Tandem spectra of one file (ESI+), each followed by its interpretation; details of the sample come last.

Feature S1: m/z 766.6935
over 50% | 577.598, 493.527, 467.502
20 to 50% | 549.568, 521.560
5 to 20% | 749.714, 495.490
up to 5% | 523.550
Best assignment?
Tentative composition C47H92NO6+. This scan alone may not settle the call. RT 26.6 min.

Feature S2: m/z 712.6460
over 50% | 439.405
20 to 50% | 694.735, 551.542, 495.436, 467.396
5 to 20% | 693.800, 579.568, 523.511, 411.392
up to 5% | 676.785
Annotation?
Tentative composition C43H86NO6+. Class: Glycerolipids. Estimated probability 0.90. RT 26.1 min.
Peak formulas, by exact mass: 551.542 = C36H71O3+ | 523.511 = C34H67O3+

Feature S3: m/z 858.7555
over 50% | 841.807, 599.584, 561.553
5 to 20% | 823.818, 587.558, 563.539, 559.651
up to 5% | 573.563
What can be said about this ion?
Tentative composition C54H100NO6+. RT 27.0 min.

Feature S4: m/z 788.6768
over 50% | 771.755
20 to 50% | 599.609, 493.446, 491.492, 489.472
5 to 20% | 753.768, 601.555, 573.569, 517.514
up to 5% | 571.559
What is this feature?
Tentative composition C49H90NO6+. This scan alone may not settle the call. RT 25.6 min.

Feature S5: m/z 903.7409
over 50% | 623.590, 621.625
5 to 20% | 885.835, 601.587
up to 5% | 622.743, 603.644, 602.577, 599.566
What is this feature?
The ion is C57H100NaO6+. This scan alone may not settle the call. RT 27.3 min.

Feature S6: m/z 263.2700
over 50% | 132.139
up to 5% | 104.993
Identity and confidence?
Tentative composition C14H35N2O2+. Estimated probability 0.74. RT 25.6 min.
Peak formulas, by exact mass: 132.139 = C7H18NO+

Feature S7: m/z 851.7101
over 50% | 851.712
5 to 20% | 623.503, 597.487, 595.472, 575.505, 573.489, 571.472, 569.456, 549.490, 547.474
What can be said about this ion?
Tentative composition C53H96NaO6+. RT 27.2 min.
Peak formulas, by exact mass: 851.712 = precursor | 623.503 = C39H68NaO4+ | 595.472 = C37H64NaO4+ | 573.489 = C37H65O4+ | 549.490 = C35H65O4+ | 547.474 = C35H63O4+

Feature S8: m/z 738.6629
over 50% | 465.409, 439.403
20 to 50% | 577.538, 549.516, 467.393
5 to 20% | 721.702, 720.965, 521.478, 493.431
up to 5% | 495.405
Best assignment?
The ion is C45H88NO6+. This scan alone may not settle the call. RT 26.0 min.

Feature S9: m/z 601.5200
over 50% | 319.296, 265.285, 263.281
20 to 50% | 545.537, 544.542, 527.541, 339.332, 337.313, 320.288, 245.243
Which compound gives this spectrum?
Tentative composition C39H69O4+. RT 27.3 min.

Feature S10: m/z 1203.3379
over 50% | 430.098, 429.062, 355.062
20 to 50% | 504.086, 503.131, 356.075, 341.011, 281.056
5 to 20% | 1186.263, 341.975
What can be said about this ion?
Likely siloxane background ion. This scan alone may not settle the call. Estimated probability 0.93. RT 25.8 min.

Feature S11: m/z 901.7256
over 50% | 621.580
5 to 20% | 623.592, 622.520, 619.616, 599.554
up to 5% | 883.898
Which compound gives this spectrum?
Tentative composition C57H98NaO6+. RT 26.9 min.

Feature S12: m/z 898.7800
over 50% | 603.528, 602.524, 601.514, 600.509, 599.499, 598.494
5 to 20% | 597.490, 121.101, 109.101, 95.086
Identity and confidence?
The ion is C57H102NO6+. The selected precursor is its M+2 isotope peak. RT 27.0 min.

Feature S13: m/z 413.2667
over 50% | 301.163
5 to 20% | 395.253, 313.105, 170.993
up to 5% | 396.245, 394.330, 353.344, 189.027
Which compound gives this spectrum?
The ion is C24H38NaO4+. This ion alone may not settle the call. RT 25.4 min.

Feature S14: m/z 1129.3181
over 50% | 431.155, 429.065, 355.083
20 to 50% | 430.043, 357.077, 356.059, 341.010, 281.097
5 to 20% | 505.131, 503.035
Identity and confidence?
Likely siloxane background ion. This scan alone may not settle the call. Estimated probability 0.93. RT 25.6 min.

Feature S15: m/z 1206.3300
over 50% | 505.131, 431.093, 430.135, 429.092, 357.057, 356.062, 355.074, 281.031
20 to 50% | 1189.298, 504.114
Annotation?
Likely siloxane background ion. This scan alone may not settle the call. Estimated probability 0.91. RT 25.8 min.

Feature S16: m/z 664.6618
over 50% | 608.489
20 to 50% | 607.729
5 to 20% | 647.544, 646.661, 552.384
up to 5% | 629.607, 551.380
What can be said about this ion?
Tentative composition C43H86NO3+. Much of the strong signal is not assigned to this ion. RT 25.7 min.

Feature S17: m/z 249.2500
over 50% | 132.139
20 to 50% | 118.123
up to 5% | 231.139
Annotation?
Not annotated. RT 25.9 min.

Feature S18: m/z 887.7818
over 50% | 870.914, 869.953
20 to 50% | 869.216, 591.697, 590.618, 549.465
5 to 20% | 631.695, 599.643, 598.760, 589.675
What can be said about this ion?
Tentative composition C55H103N2O6+. This ion alone may not settle the call. RT 27.2 min.

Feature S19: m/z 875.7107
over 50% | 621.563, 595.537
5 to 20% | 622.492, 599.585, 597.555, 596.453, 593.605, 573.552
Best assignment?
The ion is C55H96NaO6+. This scan alone may not settle the call. RT 26.8 min.

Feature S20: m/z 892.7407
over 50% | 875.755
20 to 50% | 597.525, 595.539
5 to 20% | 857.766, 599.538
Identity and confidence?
Tentative composition C57H98NO6+. This scan alone may not settle the call. Much of the strong signal is not assigned to this ion. RT 26.0 min.

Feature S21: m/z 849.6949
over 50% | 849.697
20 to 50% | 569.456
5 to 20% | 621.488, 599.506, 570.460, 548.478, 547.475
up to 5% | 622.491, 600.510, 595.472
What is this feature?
Tentative composition C53H94NaO6+. RT 26.8 min.
Peak formulas, by exact mass: 849.697 = precursor | 621.488 = C39H66NaO4+ | 599.506 = C39H67O4+ | 547.475 = C35H63O4+

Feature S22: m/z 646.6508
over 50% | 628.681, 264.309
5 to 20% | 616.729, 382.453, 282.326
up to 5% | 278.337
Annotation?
The ion is C43H84NO2+. This scan alone may not settle the call. Much of the strong signal is not assigned to this ion. RT 25.7 min.

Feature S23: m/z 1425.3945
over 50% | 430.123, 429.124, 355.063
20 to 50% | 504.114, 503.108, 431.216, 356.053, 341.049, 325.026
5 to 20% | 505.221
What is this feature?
Likely siloxane background ion. This scan alone may not settle the call. Estimated probability 0.93. RT 26.7 min.

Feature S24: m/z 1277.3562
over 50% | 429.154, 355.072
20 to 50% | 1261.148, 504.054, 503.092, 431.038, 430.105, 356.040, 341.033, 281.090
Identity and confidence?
Likely siloxane background ion. This scan alone may not settle the call. Estimated probability 0.93. RT 26.3 min.

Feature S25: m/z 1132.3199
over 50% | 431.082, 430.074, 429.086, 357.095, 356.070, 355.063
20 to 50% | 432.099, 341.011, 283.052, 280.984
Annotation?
Likely siloxane background ion. This scan alone may not settle the call. Estimated probability 0.93. RT 25.5 min.

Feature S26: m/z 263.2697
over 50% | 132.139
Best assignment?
Tentative composition C14H35N2O2+. Estimated probability 0.74. RT 26.2 min.
Peak formulas, by exact mass: 132.139 = C7H18NO+

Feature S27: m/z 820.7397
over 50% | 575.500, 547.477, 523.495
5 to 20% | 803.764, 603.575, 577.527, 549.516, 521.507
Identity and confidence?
The ion is C51H98NO6+. RT 27.3 min.

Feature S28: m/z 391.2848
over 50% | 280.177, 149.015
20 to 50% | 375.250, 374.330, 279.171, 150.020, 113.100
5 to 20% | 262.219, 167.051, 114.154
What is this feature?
The ion is C24H39O4+. This scan alone may not settle the call. Much of the strong signal is not assigned to this ion. RT 25.9 min.

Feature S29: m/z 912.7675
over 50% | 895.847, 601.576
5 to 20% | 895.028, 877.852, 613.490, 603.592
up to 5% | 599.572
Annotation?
Tentative composition C57H102NO7+. RT 26.4 min.
Peak formulas, by exact mass: 601.576 = C37H77O5+

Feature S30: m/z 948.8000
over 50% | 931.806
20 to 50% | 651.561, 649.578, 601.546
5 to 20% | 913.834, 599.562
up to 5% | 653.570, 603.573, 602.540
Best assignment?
Tentative composition C61H106NO6+. This scan alone may not settle the call. Estimated probability 0.78. RT 27.1 min.
Peak formulas, by exact mass: 651.561 = C43H73NO3+• | 649.578 = C41H77O5+ | 603.573 = C40H75O3+ | 601.546 = C39H71NO3+• | 599.562 = C37H75O5+

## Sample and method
Sample origin: Homo sapiens
Instrument: LTQ Velos ETD
Sample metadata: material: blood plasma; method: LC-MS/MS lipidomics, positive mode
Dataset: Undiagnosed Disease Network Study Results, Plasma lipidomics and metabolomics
